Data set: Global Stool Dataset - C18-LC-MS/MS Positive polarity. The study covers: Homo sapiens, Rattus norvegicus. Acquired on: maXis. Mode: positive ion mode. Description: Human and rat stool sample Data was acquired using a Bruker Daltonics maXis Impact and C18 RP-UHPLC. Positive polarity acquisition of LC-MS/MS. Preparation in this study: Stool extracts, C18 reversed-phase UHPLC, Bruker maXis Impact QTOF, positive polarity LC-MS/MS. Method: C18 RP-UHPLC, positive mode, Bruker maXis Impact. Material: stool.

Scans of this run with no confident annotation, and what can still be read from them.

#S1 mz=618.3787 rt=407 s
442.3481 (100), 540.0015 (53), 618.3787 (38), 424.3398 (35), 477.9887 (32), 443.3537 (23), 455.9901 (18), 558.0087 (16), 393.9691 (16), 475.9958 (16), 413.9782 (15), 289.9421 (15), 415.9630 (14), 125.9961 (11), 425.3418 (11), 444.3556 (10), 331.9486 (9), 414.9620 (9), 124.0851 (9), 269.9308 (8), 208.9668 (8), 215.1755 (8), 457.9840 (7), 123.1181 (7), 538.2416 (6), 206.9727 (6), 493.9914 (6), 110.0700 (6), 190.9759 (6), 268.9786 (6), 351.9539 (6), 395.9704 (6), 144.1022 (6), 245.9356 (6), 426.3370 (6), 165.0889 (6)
Neutral losses: C6H8O6 to 442.3481. Low-mass fragments fit 123.1181 C9H15+. No formula scored well. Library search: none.

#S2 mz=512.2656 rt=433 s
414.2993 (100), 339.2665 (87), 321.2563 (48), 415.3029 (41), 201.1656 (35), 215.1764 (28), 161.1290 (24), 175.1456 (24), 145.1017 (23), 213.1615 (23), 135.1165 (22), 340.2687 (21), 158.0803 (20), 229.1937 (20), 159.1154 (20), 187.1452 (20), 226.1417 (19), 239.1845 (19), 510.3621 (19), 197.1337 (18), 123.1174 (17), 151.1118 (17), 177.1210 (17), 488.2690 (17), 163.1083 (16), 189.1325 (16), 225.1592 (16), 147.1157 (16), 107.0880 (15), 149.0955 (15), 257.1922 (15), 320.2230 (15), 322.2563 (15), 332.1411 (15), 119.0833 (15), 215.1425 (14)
Ion formula probably C26H42NO7S+. Estimated probability 0.53.
Annotated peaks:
- 123.1174 = C9H15+
- 135.1165 = C10H15+
- 145.1017 = C11H13+
- 147.1157 = C11H15+
- 149.0955 = C10H13O+
- 151.1118 = C10H15O+
- 158.0803 = C7H12NO3+
- 159.1154 = C12H15+
- 201.1656 = C12H25S+
- 213.1615 = C16H21+
- 215.1425 = C15H19O+
- 215.1764 = C16H23+
- 226.1417 = C12H20NO3+
- 229.1937 = C17H25+
- 239.1845 = C15H27S+
- 257.1922 = C15H29OS+
- 321.2563 = C24H33+
- 339.2665 = C24H35O+
- 414.2993 = C26H40NO3+ (H2O4S lost)

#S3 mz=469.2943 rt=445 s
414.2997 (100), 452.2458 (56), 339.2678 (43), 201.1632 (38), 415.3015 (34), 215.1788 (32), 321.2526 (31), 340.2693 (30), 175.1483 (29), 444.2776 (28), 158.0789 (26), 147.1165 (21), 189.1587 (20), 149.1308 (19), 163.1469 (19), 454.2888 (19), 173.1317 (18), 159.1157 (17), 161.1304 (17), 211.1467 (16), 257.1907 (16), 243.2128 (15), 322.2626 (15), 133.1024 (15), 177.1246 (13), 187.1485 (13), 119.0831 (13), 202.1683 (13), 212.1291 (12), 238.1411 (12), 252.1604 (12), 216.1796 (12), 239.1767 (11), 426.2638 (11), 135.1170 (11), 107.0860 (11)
Ion formula probably C27H42NaO5+. Another ion of the same compound would help confirm this. Estimated probability 0.77.
Annotated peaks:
- 107.0860 = C8H11+
- 133.1024 = C10H13+
- 135.1170 = C10H15+
- 147.1165 = C11H15+
- 173.1317 = C13H17+
- 175.1483 = C13H19+
- 177.1246 = C10H18NaO+
- 187.1485 = C14H19+
- 201.1632 = C15H21+
- 215.1788 = C16H23+
- 257.1907 = C18H25O+

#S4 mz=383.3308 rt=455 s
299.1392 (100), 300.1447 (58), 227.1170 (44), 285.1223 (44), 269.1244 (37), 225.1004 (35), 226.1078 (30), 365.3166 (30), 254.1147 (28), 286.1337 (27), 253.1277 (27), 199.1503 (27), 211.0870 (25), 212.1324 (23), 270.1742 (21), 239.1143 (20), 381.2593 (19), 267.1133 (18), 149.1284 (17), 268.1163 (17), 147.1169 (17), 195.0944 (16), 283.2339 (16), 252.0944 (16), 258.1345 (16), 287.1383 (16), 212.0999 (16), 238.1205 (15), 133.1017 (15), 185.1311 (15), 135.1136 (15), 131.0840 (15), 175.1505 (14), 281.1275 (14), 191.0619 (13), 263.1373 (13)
Low-mass fragments fit 147.1169 C11H15+. No formula scored well. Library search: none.

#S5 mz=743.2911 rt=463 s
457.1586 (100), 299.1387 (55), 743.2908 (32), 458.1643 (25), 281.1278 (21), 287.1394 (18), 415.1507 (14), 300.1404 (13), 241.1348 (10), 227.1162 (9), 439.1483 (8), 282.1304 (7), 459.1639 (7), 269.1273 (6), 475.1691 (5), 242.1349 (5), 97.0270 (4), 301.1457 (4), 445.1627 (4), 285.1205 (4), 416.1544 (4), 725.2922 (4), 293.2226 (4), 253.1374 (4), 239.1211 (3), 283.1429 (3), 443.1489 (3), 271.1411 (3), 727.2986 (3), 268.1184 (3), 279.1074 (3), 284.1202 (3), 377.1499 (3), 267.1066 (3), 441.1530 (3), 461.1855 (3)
Ion formula probably C39H43N4O11+. Estimated probability 0.77.
Annotated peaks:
- 97.0270 = C5H5O2+
- 227.1162 = C14H15N2O+
- 241.1348 = C15H17N2O+
- 242.1349 = C7H20N3O6+
- 269.1273 = C16H17N2O2+
- 281.1278 = C17H17N2O2+
- 299.1387 = C17H19N2O3+
- 743.2908 = C39H43N4O11+ precursor

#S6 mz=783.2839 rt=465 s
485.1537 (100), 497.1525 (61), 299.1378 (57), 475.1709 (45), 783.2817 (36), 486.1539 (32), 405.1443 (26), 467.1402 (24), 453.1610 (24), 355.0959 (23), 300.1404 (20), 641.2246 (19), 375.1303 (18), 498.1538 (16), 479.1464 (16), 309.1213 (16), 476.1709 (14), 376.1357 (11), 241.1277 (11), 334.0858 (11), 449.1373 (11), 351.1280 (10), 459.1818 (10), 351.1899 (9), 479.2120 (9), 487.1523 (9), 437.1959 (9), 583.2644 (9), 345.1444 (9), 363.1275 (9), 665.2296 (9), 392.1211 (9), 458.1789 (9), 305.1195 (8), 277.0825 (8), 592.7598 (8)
Ion formula probably C39H44N4NaO12+. This scan alone may not settle the call. Estimated probability 0.72.

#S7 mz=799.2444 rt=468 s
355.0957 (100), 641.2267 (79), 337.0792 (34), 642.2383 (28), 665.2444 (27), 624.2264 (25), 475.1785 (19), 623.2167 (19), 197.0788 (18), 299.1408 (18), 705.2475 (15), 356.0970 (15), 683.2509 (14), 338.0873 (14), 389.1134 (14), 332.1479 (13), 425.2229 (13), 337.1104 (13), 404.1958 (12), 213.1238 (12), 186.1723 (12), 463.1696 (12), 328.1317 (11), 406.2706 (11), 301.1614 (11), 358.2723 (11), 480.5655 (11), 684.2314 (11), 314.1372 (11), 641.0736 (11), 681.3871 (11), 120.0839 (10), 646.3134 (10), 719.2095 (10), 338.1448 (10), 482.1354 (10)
Neutral losses: C6H8O6 to 623.2167. No formula scored well. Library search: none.

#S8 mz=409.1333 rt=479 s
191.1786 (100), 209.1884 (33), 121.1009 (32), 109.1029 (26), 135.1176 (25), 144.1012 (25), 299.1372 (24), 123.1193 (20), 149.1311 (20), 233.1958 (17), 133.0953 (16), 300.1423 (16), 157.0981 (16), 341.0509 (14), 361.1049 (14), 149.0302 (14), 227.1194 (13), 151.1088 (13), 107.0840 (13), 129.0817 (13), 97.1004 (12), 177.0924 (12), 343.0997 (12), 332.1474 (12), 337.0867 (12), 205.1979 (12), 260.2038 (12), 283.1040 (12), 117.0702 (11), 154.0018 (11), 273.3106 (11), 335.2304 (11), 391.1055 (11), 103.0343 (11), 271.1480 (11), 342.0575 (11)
Low-mass fragments fit 135.1176 C10H15+, 133.0953 C5H13N2O2+, 117.0702 C9H9+, 97.1004 C7H13+. No formula scored well. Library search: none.

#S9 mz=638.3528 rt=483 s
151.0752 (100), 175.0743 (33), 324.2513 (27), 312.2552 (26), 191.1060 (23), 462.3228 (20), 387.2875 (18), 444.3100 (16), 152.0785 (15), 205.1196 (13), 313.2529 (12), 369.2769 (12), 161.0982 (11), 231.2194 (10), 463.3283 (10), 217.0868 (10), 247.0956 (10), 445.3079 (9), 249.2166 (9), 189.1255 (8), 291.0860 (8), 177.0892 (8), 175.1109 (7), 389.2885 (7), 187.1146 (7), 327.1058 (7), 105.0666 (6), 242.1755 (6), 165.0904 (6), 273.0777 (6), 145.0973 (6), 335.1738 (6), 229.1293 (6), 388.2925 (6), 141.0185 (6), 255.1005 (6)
C33H52NO11+; most likely C33H51NO11 as [M+H]+. No structure assigned. Estimated probability 0.75.
Annotated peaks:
- 141.0185 = C6H5O4+
- 151.0752 = C9H11O2+
- 165.0904 = C10H13O2+
- 175.0743 = C11H11O2+
- 175.1109 = C12H15O+
- 177.0892 = C11H13O2+
- 189.1255 = C13H17O+
- 191.1060 = C12H15O2+
- 205.1196 = C13H17O2+
- 217.0868 = C13H13O3+
- 242.1755 = C13H24NO3+
- 247.0956 = C14H15O4+
- 255.1005 = C16H15O3+
- 291.0860 = C15H15O6+
- 312.2552 = C18H34NO3+
- 313.2529 = C22H33O+
- 324.2513 = C19H34NO3+
- 327.1058 = C15H19O8+
- 369.2769 = C25H37O2+
- 387.2875 = C25H39O3+
- 389.2885 = C21H41O6+
- 444.3100 = C27H42NO4+
- 445.3079 = C31H41O2+
- 462.3228 = C27H44NO5+

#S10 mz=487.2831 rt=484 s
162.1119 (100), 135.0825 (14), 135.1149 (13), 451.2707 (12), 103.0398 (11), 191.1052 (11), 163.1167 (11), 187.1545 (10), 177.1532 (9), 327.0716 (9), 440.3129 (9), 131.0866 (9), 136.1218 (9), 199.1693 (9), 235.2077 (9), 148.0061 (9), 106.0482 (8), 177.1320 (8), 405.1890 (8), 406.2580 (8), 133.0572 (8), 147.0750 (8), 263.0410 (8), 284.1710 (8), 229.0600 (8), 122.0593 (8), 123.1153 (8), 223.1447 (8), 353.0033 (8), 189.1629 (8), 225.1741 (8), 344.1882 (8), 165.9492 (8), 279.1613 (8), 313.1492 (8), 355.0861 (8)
Low-mass fragments fit 147.0750 C5H11N2O3+, 106.0482 C3H8NO3+. No formula scored well. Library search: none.

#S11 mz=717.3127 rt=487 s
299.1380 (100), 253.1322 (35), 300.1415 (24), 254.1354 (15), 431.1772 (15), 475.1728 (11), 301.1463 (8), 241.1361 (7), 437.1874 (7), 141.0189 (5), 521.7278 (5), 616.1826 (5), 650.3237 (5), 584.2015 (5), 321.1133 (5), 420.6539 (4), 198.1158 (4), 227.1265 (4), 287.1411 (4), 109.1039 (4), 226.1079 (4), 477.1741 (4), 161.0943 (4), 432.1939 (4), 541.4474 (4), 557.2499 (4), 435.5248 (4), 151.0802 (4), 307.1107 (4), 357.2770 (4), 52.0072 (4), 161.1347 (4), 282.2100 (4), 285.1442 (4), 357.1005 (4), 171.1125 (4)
No formula scored well. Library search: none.

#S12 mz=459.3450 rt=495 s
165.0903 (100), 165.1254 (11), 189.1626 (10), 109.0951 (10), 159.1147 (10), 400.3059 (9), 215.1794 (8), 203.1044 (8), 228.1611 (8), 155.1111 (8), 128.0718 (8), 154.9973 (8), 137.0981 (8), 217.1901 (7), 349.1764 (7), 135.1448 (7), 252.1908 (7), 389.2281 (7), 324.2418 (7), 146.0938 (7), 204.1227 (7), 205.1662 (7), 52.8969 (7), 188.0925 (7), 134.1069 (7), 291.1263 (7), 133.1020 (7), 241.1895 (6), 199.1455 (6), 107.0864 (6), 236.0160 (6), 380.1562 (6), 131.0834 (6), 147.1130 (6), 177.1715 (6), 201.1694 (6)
Ion formula probably C29H47O4+. Estimated probability 0.55.
Annotated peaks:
- 107.0864 = C8H11+
- 133.1020 = C10H13+
- 159.1147 = C12H15+
- 165.0903 = C10H13O2+
- 165.1254 = C11H17O+
- 189.1626 = C14H21+
- 199.1455 = C15H19+
- 203.1044 = C13H15O2+
- 215.1794 = C16H23+

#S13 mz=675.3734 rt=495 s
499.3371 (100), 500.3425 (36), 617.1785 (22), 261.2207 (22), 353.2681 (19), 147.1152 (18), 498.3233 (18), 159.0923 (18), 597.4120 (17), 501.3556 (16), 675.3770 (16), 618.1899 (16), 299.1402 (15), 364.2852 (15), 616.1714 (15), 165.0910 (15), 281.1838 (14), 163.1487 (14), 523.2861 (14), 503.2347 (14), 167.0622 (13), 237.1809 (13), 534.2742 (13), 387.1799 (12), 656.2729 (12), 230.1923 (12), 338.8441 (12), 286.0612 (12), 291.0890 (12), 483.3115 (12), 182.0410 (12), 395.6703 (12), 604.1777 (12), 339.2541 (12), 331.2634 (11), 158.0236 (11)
Composition C35H56NaO11+; not identified further. This scan alone may not settle the call. Estimated probability 0.92.
Annotated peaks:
- 163.1487 = C12H19+
- 165.0910 = C10H13O2+
- 237.1809 = C13H26NaO2+
- 281.1838 = C18H26NaO+
- 291.0890 = C8H19O11+
- 339.2541 = C20H35O4+
- 499.3371 = C29H48NaO5+
- 675.3770 = C35H56NaO11+ precursor

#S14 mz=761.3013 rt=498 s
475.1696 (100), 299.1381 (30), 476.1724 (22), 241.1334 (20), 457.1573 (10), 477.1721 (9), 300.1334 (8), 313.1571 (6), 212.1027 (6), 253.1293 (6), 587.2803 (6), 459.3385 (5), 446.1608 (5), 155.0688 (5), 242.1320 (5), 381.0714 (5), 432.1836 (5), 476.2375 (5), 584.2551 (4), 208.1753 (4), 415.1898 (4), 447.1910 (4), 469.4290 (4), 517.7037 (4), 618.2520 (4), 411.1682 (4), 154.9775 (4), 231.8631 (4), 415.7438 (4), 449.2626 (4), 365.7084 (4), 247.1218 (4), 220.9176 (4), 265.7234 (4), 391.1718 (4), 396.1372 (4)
Tentatively C=CC1=C(C)C(=Cc2[nH]c(Cc3[nH]c(C=C4NC(=O)C(C)=C4C=C)c(C)c3CCC(=O)O)c(CCC(=O)OC3C(O)OC(C(=O)O)C(O)C3O)c2C)NC1=O or a related isomer (C39H44N4O12, [M+H]+). Class: Tetrapyrroles and derivatives. This scan alone may not settle the call. Estimated probability 0.51.
Candidates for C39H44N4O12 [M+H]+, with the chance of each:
- Bilirubin glucuronide, C=CC1=C(C)C(=Cc2[nH]c(Cc3[nH]c(C=C4NC(=O)C(C)=C4C=C)c(C)c3CCC(=O)O)c(CCC(=O)OC3OC(C(=O)O)C(O)C(O)C3O)c2C)NC1=O, p=0.18
- mono(glucosyluronic acid)bilirubin, C=CC1=C(C)C(=Cc2[nH]c(Cc3[nH]c(C=C4NC(=O)C(C)=C4C=C)c(C)c3CCC(=O)OC3OC(C(=O)O)C(O)C(O)C3O)c(CCC(=O)O)c2C)NC1=O, p=0.10
- C=CC1=C(C)C(=Cc2[nH]c(Cc3[nH]c(C=C4NC(=O)C(C)=C4C=C)c(C)c3CCC(=O)O)c(CCC(=O)OC3C(O)OC(C(=O)O)C(O)C3O)c2C)NC1=O, p=0.10
- C=CC1=C(C)C(=Cc2[nH]c(Cc3[nH]c(C=C4NC(=O)C(C)=C4C=C)c(C)c3CCC(=O)OC3C(O)C(O)OC(C(=O)O)C3O)c(CCC(=O)O)c2C)NC1=O, p=0.03
- C=CC1=C(C)C(=Cc2[nH]c(Cc3[nH]c(C=C4NC(=O)C(C)=C4C=C)c(C)c3CCC(=O)O)c(CCC(=O)OC3C(O)C(O)OC(C(=O)O)C3O)c2C)NC1=O, p=0.03
- not listed, p=0.56
Annotated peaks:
- 155.0688 = C8H11O3+
- 212.1027 = C9H14N3O3+
- 241.1334 = C15H17N2O+
- 242.1320 = C7H20N3O6+
- 247.1218 = C17H15N2+
- 299.1381 = C17H19N2O3+
- 300.1334 = C16H18N3O3+

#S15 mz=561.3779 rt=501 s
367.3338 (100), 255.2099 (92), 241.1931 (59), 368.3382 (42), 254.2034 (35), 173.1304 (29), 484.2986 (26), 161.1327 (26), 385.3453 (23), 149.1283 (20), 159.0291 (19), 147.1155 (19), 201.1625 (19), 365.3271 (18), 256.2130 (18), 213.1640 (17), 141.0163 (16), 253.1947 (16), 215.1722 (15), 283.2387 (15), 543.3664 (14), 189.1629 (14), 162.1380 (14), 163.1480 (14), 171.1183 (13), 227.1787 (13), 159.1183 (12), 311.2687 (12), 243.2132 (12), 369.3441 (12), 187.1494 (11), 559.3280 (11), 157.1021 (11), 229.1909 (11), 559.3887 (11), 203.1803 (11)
Ion formula probably C33H53O7+. Estimated probability 0.66.
Candidates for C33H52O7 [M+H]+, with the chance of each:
- Vitamin D3 glucosiduronate, C=C1CCC(OC2OC(C(=O)O)C(O)C(O)C2O)CC1=CC=C1CCCC2(C)C1CCC2C(C)CCCC(C)C, p=0.35
- not listed, p=0.65
Annotated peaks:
- 141.0163 = C6H5O4+
- 147.1155 = C11H15+
- 157.1021 = C12H13+
- 159.0291 = C6H7O5+
- 161.1327 = C12H17+
- 163.1480 = C12H19+
- 173.1304 = C13H17+
- 187.1494 = C14H19+
- 189.1629 = C14H21+
- 201.1625 = C15H21+
- 203.1803 = C15H23+
- 213.1640 = C16H21+
- 227.1787 = C17H23+
- 241.1931 = C18H25+
- 253.1947 = C19H25+
- 255.2099 = C19H27+
- 283.2387 = C21H31+
- 367.3338 = C27H43+
- 385.3453 = C27H45O+
- 543.3664 = C33H51O6+ (H2O lost)
